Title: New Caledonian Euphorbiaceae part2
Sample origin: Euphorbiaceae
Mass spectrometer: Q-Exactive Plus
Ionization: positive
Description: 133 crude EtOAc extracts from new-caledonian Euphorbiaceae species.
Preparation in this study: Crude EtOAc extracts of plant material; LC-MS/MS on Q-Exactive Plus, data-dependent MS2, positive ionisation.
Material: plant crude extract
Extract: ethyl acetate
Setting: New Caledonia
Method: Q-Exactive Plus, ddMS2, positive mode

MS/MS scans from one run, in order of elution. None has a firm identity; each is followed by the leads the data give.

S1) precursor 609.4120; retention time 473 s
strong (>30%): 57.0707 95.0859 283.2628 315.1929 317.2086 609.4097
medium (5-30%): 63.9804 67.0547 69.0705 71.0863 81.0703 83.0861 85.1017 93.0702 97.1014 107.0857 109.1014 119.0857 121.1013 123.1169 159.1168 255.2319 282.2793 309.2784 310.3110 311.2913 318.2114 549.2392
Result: Small ions: 159.1168 C12H15+, 123.1169 C9H15+, 119.0857 C9H11+, 109.1014 C8H13+, 107.0857 C8H11+, 97.1014 C7H13+, 95.0859 C7H11+, 93.0702 C7H9+, 85.1017 C6H13+, 83.0861 C6H11+, 81.0703 C6H9+, 71.0863 C5H11+, 69.0705 C5H9+, 67.0547 C5H7+. No confident formula. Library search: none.

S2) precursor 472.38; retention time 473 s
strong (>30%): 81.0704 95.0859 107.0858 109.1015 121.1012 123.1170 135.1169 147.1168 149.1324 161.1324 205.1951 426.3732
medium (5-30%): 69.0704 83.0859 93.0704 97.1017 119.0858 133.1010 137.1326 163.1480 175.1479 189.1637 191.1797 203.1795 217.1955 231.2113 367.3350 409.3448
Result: Small ions: 163.1480 C12H19+, 161.1324 C12H17+, 149.1324 C11H17+, 137.1326 C10H17+, 123.1170 C9H15+, 119.0858 C9H11+, 109.1015 C8H13+, 107.0858 C8H11+, 97.1017 C7H13+, 95.0859 C7H11+, 93.0704 C7H9+, 83.0859 C6H11+, 81.0704 C6H9+, 69.0704 C5H9+. No confident formula. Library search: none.

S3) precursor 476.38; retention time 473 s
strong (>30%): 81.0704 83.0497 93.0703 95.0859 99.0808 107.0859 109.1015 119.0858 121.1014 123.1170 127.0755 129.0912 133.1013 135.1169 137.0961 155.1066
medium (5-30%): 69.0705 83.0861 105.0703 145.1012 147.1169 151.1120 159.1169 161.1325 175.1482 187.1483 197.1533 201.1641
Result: Ion formula C30H51O4+; adduct and structure open. The selected precursor is its M+1 isotope peak.

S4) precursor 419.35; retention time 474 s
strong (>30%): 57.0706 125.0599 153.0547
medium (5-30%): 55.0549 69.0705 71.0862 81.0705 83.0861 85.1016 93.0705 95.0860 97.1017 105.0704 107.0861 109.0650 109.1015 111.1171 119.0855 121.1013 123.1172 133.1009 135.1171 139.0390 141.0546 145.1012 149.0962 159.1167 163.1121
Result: Small ions: 163.1121 C11H15O+, 159.1167 C12H15+, 153.0547 C8H9O3+, 149.0962 C10H13O+, 145.1012 C11H13+, 141.0546 C7H9O3+, 139.0390 C7H7O3+, 125.0599 C7H9O2+, 123.1172 C9H15+, 119.0855 C9H11+, 111.1171 C8H15+, 109.1015 C8H13+, 109.0650 C7H9O+, 107.0861 C8H11+, 105.0704 C8H9+, 97.1017 C7H13+, 95.0860 C7H11+, 93.0705 C7H9+, 85.1016 C6H13+, 83.0861 C6H11+, 81.0705 C6H9+, 71.0862 C5H11+, 69.0705 C5H9+, 55.0549 C4H7+. No confident formula. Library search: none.

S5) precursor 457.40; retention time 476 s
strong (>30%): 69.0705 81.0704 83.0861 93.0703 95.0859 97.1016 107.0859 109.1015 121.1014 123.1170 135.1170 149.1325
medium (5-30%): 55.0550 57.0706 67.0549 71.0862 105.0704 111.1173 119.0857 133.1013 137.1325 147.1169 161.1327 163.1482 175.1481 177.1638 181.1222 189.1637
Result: Small ions: 163.1482 C12H19+, 161.1327 C12H17+, 149.1325 C11H17+, 137.1325 C10H17+, 123.1170 C9H15+, 119.0857 C9H11+, 111.1173 C8H15+, 109.1015 C8H13+, 107.0859 C8H11+, 105.0704 C8H9+, 97.1016 C7H13+, 95.0859 C7H11+, 93.0703 C7H9+, 83.0861 C6H11+, 81.0704 C6H9+, 71.0862 C5H11+, 69.0705 C5H9+, 67.0549 C5H7+, 57.0706 C4H9+. No confident formula. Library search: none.

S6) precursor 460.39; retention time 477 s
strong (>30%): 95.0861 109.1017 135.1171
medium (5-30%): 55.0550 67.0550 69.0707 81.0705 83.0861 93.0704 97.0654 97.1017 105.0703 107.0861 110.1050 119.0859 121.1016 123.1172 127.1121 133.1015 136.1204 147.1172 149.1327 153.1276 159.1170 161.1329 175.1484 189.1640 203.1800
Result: Small ions: 161.1329 C12H17+, 159.1170 C12H15+, 153.1276 C10H17O+, 149.1327 C11H17+, 127.1121 C8H15O+, 123.1172 C9H15+, 119.0859 C9H11+, 109.1017 C8H13+, 107.0861 C8H11+, 105.0703 C8H9+, 97.1017 C7H13+, 97.0654 C6H9O+, 95.0861 C7H11+, 93.0704 C7H9+, 83.0861 C6H11+, 81.0705 C6H9+. No confident formula. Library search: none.

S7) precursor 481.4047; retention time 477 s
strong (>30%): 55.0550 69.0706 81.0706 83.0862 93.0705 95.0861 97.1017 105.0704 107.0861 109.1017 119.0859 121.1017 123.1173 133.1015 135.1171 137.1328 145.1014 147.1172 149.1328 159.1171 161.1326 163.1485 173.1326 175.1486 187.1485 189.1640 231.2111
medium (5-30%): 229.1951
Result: Small ions: 173.1326 C13H17+, 163.1485 C12H19+, 161.1326 C12H17+, 159.1171 C12H15+, 149.1328 C11H17+, 145.1014 C11H13+, 137.1328 C10H17+, 123.1173 C9H15+, 119.0859 C9H11+, 109.1017 C8H13+, 107.0861 C8H11+, 105.0704 C8H9+, 97.1017 C7H13+, 95.0861 C7H11+, 93.0705 C7H9+, 83.0862 C6H11+, 81.0706 C6H9+, 69.0706 C5H9+. No confident formula. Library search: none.

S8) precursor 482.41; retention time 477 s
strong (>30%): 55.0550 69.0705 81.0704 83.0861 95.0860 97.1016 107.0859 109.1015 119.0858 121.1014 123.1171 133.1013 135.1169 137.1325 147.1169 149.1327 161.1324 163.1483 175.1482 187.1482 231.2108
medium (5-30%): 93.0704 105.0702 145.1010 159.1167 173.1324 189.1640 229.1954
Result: Small ions: 173.1324 C13H17+, 163.1483 C12H19+, 161.1324 C12H17+, 159.1167 C12H15+, 149.1327 C11H17+, 145.1010 C11H13+, 137.1325 C10H17+, 123.1171 C9H15+, 119.0858 C9H11+, 109.1015 C8H13+, 107.0859 C8H11+, 105.0702 C8H9+, 97.1016 C7H13+, 95.0860 C7H11+, 93.0704 C7H9+, 83.0861 C6H11+, 81.0704 C6H9+, 69.0705 C5H9+, 55.0550 C4H7+. No confident formula. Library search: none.

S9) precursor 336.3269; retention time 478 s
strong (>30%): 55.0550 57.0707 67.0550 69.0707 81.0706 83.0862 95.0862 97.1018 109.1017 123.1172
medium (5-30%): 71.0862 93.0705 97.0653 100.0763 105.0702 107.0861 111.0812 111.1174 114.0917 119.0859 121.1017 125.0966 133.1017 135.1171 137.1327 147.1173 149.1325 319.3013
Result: Small ions: 149.1325 C11H17+, 137.1327 C10H17+, 125.0966 C8H13O+, 123.1172 C9H15+, 119.0859 C9H11+, 114.0917 C6H12NO+, 111.1174 C8H15+, 111.0812 C7H11O+, 109.1017 C8H13+, 107.0861 C8H11+, 105.0702 C8H9+, 100.0763 C5H10NO+, 97.1018 C7H13+, 97.0653 C6H9O+, 95.0862 C7H11+, 93.0705 C7H9+, 83.0862 C6H11+, 81.0706 C6H9+, 71.0862 C5H11+. No confident formula. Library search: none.

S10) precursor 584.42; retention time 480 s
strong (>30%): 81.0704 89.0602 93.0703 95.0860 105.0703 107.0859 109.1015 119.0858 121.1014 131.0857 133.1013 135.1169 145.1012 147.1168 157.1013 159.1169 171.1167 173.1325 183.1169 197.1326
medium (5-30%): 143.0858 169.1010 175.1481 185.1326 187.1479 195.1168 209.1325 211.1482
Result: Small ions: 173.1325 C13H17+, 171.1167 C13H15+, 169.1010 C13H13+, 159.1169 C12H15+, 157.1013 C12H13+, 145.1012 C11H13+, 143.0858 C11H11+, 131.0857 C10H11+, 119.0858 C9H11+, 109.1015 C8H13+, 107.0859 C8H11+, 105.0703 C8H9+, 95.0860 C7H11+, 93.0703 C7H9+, 89.0602 C4H9O2+, 81.0704 C6H9+. No confident formula. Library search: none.

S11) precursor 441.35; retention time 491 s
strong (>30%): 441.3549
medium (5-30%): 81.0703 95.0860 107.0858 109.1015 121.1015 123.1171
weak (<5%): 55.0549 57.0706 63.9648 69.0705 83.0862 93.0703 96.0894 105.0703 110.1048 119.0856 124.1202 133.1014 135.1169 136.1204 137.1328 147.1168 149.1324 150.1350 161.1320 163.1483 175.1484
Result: Small ions: 163.1483 C12H19+, 149.1324 C11H17+, 137.1328 C10H17+, 123.1171 C9H15+, 119.0856 C9H11+, 109.1015 C8H13+, 107.0858 C8H11+, 105.0703 C8H9+, 95.0860 C7H11+, 93.0703 C7H9+, 83.0862 C6H11+, 81.0703 C6H9+, 69.0705 C5H9+, 55.0549 C4H7+. No confident formula. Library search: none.

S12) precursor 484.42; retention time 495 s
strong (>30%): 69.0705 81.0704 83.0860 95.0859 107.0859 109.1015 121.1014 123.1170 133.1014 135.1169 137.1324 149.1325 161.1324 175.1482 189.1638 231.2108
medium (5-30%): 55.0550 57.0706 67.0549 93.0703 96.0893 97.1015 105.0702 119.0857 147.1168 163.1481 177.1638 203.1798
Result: Small ions: 163.1481 C12H19+, 161.1324 C12H17+, 149.1325 C11H17+, 137.1324 C10H17+, 123.1170 C9H15+, 119.0857 C9H11+, 109.1015 C8H13+, 107.0859 C8H11+, 105.0702 C8H9+, 97.1015 C7H13+, 95.0859 C7H11+, 93.0703 C7H9+, 83.0860 C6H11+, 81.0704 C6H9+, 69.0705 C5H9+, 67.0549 C5H7+. No confident formula. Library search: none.

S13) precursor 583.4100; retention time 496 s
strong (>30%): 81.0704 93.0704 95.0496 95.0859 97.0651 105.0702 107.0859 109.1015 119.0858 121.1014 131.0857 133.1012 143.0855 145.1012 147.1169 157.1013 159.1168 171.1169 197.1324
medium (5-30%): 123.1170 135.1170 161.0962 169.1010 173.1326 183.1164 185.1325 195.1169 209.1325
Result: Small ions: 173.1326 C13H17+, 171.1169 C13H15+, 169.1010 C13H13+, 159.1168 C12H15+, 157.1013 C12H13+, 145.1012 C11H13+, 143.0855 C11H11+, 131.0857 C10H11+, 123.1170 C9H15+, 119.0858 C9H11+, 109.1015 C8H13+, 107.0859 C8H11+, 105.0702 C8H9+, 97.0651 C6H9O+, 95.0859 C7H11+, 95.0496 C6H7O+, 93.0704 C7H9+, 81.0704 C6H9+. No confident formula. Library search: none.

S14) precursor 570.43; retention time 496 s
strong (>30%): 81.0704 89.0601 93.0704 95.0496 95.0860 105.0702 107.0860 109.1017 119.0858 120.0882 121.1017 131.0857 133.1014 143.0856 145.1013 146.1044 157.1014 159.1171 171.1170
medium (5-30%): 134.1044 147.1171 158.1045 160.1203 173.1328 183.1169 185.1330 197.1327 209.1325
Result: Small ions: 173.1328 C13H17+, 171.1170 C13H15+, 159.1171 C12H15+, 157.1014 C12H13+, 145.1013 C11H13+, 143.0856 C11H11+, 131.0857 C10H11+, 119.0858 C9H11+, 109.1017 C8H13+, 107.0860 C8H11+, 105.0702 C8H9+, 95.0860 C7H11+, 95.0496 C6H7O+, 93.0704 C7H9+, 89.0601 C4H9O2+, 81.0704 C6H9+. No confident formula. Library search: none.

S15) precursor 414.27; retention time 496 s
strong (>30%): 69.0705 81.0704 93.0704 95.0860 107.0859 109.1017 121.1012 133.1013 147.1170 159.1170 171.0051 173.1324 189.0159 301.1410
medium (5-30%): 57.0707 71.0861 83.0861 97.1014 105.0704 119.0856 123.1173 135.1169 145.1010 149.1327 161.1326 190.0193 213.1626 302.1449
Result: [M+Na]+ of C24H38O4; probably Dioctyl Phthalate, CCCCCCCCOC(=O)c1ccccc1C(=O)OCCCCCCCC or a near isomer. The selected precursor is its M+1 isotope peak.

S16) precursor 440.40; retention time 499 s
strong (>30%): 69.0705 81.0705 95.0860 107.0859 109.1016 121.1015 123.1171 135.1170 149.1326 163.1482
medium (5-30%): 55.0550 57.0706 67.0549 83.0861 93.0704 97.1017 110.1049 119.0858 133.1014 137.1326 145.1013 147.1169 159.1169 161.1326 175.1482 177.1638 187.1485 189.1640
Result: Small ions: 163.1482 C12H19+, 161.1326 C12H17+, 159.1169 C12H15+, 149.1326 C11H17+, 145.1013 C11H13+, 137.1326 C10H17+, 123.1171 C9H15+, 119.0858 C9H11+, 109.1016 C8H13+, 107.0859 C8H11+, 97.1017 C7H13+, 95.0860 C7H11+, 93.0704 C7H9+, 83.0861 C6H11+, 81.0705 C6H9+, 69.0705 C5H9+, 67.0549 C5H7+. No confident formula. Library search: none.

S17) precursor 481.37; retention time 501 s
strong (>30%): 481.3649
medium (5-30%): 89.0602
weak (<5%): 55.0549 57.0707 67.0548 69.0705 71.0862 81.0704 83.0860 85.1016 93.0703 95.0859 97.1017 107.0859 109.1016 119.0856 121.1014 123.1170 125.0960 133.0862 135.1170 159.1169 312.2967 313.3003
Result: Small ions: 159.1169 C12H15+, 125.0960 C8H13O+, 123.1170 C9H15+, 119.0856 C9H11+, 109.1016 C8H13+, 107.0859 C8H11+, 97.1017 C7H13+, 95.0859 C7H11+, 93.0703 C7H9+, 89.0602 C4H9O2+, 85.1016 C6H13+, 83.0860 C6H11+, 81.0704 C6H9+, 71.0862 C5H11+, 69.0705 C5H9+, 55.0549 C4H7+. No confident formula. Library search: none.

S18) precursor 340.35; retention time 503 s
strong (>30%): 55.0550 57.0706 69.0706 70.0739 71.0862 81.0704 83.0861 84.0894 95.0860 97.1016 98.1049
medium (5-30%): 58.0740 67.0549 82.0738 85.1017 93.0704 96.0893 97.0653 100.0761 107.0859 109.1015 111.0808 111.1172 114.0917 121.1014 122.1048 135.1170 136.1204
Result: Small ions: 114.0917 C6H12NO+, 111.1172 C8H15+, 111.0808 C7H11O+, 109.1015 C8H13+, 107.0859 C8H11+, 100.0761 C5H10NO+, 97.1016 C7H13+, 97.0653 C6H9O+, 95.0860 C7H11+, 93.0704 C7H9+, 85.1017 C6H13+, 83.0861 C6H11+, 81.0704 C6H9+, 71.0862 C5H11+, 69.0706 C5H9+, 67.0549 C5H7+. No confident formula. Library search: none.

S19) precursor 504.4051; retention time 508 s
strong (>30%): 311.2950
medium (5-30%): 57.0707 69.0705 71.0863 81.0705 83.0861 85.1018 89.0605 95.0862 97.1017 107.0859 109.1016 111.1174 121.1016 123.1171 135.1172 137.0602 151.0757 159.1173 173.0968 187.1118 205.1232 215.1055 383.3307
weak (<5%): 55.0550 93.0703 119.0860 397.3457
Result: Small ions: 159.1173 C12H15+, 137.0602 C8H9O2+, 123.1171 C9H15+, 111.1174 C8H15+, 109.1016 C8H13+, 107.0859 C8H11+, 97.1017 C7H13+, 95.0862 C7H11+, 85.1018 C6H13+, 83.0861 C6H11+, 81.0705 C6H9+, 69.0705 C5H9+. No confident formula. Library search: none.
